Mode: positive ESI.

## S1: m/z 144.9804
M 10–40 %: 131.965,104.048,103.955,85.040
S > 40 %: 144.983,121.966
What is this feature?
Reads as inorganic or metal-containing ion. (p = 0.80). Observed at 585 s.

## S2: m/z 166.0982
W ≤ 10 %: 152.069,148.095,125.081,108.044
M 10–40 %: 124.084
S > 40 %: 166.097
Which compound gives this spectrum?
Best ion formula, uncertain: C8H12N3O+. A better scan would help confirm this. Observed at 538 s.

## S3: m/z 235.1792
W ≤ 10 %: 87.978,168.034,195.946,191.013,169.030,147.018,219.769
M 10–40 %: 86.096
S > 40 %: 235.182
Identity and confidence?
Best ion formula, uncertain: C14H23N2O+. Observed at 593 s.

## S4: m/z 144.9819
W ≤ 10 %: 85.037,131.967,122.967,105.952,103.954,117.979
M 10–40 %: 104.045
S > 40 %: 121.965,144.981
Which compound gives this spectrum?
Reads as inorganic or metal-containing ion. (p = 0.80). Observed at 575 s.

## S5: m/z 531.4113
M 10–40 %: 167.180 [C12H23+],111.120,346.211,112.118,413.079,123.006,168.176,274.193 [C18H26O2+•],384.229,369.072,211.040,195.037,213.119,413.379,529.493,511.169,242.225
S > 40 %: 345.207 [C18H33O4S+],273.186,104.999 [C3H5O2S+],291.196 [C18H27O3+],292.203 [C18H28O3+•]
What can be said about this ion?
Best ion formula, uncertain: C30H59O5S+. Class: Carboxylic acids and derivatives. (p = 0.59). Observed at 535 s.
Possible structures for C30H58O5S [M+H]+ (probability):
0.21 Didodecyl 3,3'-sulphinylbispropionate, CCCCCCCCCCCCOC(=O)CC[S+]([O-])CCC(=O)OCCCCCCCCCCCC
0.06 CCCCCCCCCCCCOC(=O)CCSCCC(=O)OCCCCCCC(O)CCCCC
0.73 not listed

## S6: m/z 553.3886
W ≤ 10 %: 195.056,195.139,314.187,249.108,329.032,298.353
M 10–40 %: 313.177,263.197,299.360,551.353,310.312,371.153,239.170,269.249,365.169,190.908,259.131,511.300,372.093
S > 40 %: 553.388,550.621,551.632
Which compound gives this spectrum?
Best ion formula, uncertain: C33H54NaO5+. A better scan would help confirm this. Some main peaks are unassigned, so the spectrum may be mixed. Observed at 536 s.

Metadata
Organism: Homo sapiens
MS platform: maXis
Preparation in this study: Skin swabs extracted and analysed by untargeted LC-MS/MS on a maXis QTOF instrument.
Clinical group: psoriasis
Material: skin swab
Study: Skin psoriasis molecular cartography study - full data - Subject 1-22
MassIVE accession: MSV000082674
